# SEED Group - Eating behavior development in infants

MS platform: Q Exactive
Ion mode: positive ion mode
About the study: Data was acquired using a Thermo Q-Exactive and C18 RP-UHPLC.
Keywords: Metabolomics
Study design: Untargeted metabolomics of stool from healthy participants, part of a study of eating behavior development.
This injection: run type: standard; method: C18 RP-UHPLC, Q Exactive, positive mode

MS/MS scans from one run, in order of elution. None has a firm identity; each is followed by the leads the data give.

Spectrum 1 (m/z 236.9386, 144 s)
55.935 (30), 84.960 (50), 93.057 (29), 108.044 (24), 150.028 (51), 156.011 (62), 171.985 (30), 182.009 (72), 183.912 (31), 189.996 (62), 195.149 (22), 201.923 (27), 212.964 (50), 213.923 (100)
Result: Likely inorganic or metal-containing ion. This scan alone may not settle the call.

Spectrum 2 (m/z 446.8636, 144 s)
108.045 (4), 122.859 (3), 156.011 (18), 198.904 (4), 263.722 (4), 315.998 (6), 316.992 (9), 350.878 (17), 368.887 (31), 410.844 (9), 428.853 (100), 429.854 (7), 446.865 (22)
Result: Likely inorganic or metal-containing ion.

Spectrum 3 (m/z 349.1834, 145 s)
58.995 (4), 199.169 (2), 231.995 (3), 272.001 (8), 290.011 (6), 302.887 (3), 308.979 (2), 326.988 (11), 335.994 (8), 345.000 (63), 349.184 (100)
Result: The ion is C14H30NaO8+. Another ion of the same compound would help confirm this.

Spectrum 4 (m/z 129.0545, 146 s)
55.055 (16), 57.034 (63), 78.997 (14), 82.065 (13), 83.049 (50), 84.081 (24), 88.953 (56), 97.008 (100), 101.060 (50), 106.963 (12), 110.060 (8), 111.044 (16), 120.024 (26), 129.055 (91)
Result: Precursor loses H2O to 111.044, CO to 101.060, CH2O2 to 83.049, C2H2O3 to 55.055. Low-mass fragments fit 111.044 C6H7O2+, 101.060 C5H9O2+, 83.049 C5H7O+, 57.034 C3H5O+, 55.055 C4H7+.

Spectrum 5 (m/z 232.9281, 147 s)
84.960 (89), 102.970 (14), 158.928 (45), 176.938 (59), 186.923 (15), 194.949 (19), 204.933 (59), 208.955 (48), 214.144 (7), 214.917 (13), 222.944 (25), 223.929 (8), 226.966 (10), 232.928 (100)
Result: Likely inorganic or metal-containing ion.

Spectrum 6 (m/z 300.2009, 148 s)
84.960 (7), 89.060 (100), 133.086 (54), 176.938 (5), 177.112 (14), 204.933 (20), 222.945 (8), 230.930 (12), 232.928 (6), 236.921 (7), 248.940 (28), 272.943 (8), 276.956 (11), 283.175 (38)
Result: [M+NH4]+ of C12H26O7, probably Hexaethylene glycol, OCCOCCOCCOCCOCCOCCO.
Peaks: m/z 283.175 C12H27O7+ (loss of NH3); m/z 133.086 C6H13O3+ (*CCOCCOCCO); m/z 89.060 C4H9O2+ (*CCOCCO)
Possible structures for C12H26O7 [M+NH4]+ (probability): Hexaethylene glycol, OCCOCCOCCOCCOCCOCCO 0.83; something else 0.17

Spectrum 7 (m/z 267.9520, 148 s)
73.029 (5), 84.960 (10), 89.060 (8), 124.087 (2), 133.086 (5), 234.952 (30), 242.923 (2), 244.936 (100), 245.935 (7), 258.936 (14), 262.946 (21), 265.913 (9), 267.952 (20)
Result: Likely inorganic or metal-containing ion.

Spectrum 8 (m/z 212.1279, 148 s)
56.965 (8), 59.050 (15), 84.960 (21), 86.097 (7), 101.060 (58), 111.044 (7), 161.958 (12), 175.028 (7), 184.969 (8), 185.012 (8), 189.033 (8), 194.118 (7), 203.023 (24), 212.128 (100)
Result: Ion formula probably C11H18NO3+.
Peaks: m/z 212.128 C11H18NO3+ (precursor); m/z 194.118 C11H16NO2+ (loss of H2O); m/z 111.044 C6H7O2+ (loss of C5H11NO); m/z 101.060 C5H9O2+ (loss of C6H9NO); m/z 86.097 C5H12N+ (loss of C6H6O3); m/z 59.050 C3H7O+ (loss of C8H11NO2)
